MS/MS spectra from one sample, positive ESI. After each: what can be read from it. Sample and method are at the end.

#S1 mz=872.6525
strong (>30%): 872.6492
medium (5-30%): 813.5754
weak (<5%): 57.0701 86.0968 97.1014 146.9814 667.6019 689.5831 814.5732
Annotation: Likely formula C50H92NO7P ([M+Na]+, ion C50H92NNaO7P+). Confidence 0.94.
Peak formulas, by exact mass: 872.6492 precursor; 814.5732 C46H82NNaO7P+ loss of C4H10; 813.5754 C47H83NaO7P+ loss of C3H9N; 667.6019 C45H79O3+; 146.9814 C2H5NaO4P+; 97.1014 C7H13+; 86.0968 C5H12N+; 57.0701 C4H9+

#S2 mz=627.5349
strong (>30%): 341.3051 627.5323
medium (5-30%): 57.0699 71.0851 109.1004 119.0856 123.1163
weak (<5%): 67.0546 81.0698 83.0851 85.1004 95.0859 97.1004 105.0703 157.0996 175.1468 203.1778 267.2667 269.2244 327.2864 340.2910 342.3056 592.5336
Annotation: Best ion formula, uncertain: C41H71O4+. Likely class: Glycerolipids. Confidence 0.72.
Peak formulas, by exact mass: 627.5323 precursor; 341.3051 C21H41O3+; 267.2667 C18H35O+; 175.1468 C13H19+; 123.1163 C9H15+; 119.0856 C9H11+; 109.1004 C8H13+; 105.0703 C8H9+; 97.1004 C7H13+; 95.0859 C7H11+; 85.1004 C6H13+; 83.0851 C6H11+; 81.0698 C6H9+; 71.0851 C5H11+; 67.0546 C5H7+; 57.0699 C4H9+

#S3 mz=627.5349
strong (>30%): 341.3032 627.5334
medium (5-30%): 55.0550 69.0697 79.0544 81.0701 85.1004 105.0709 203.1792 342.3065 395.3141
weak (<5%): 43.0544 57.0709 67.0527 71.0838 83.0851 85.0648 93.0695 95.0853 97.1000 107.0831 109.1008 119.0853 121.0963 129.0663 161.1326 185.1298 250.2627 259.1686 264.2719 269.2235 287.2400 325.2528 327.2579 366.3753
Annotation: Best ion formula, uncertain: C41H71O4+. Confidence 0.51.
Peak formulas, by exact mass: 627.5334 precursor; 395.3141 C24H43O4+; 341.3032 C21H41O3+; 325.2528 C23H33O+; 259.1686 C17H23O2+; 203.1792 C15H23+; 161.1326 C12H17+; 119.0853 C9H11+; 109.1008 C8H13+; 97.1000 C7H13+; 95.0853 C7H11+; 93.0695 C7H9+; 85.1004 C6H13+; 85.0648 C5H9O+; 83.0851 C6H11+; 81.0701 C6H9+; 79.0544 C6H7+; 69.0697 C5H9+; 55.0550 C4H7+; 43.0544 C3H7+

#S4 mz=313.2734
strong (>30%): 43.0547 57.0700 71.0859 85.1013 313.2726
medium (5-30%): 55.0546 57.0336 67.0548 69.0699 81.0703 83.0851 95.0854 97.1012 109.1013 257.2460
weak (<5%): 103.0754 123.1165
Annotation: Likely the lipid MG 16:0 (C19H38O4, [M+H-H2O]+). Confidence 0.83.
Peak formulas, by exact mass: 313.2726 precursor; 257.2460 C16H33O2+ loss of C3H4O; 123.1165 C9H15+; 109.1013 C8H13+; 103.0754 C5H11O2+; 97.1012 C7H13+; 95.0854 C7H11+; 85.1013 C6H13+; 83.0851 C6H11+; 81.0703 C6H9+; 71.0859 C5H11+; 69.0699 C5H9+; 67.0548 C5H7+; 57.0700 C4H9+; 57.0336 C3H5O+; 55.0546 C4H7+; 43.0547 C3H7+

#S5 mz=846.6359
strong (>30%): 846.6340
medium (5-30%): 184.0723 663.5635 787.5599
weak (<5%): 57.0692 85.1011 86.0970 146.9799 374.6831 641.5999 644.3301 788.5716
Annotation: Precursor loses C3H9N to 787.5599. Low-mass fragments fit 85.1011 C6H13+, 57.0692 C4H9+.

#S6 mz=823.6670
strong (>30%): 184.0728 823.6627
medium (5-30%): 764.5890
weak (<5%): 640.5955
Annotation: Best ion formula, uncertain: C46H93N2NaO6P+. Confidence 0.89.
Peak formulas, by exact mass: 823.6627 precursor; 764.5890 C43H84NNaO6P+ loss of C3H9N

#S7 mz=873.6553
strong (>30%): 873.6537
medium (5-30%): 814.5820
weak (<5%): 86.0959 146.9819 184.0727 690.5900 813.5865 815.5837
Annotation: Precursor loses C3H9N to 814.5820. Low-mass fragments fit 86.0959 C5H12N+.

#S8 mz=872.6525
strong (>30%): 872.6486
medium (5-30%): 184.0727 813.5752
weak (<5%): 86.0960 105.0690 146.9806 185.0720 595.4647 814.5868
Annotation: Precursor loses C3H9N to 813.5752. Low-mass fragments fit 105.0690 C8H9+, 86.0960 C5H12N+.

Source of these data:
Species: Homo sapiens
MS platform: 6545 Q-TOF LC/MS
Title: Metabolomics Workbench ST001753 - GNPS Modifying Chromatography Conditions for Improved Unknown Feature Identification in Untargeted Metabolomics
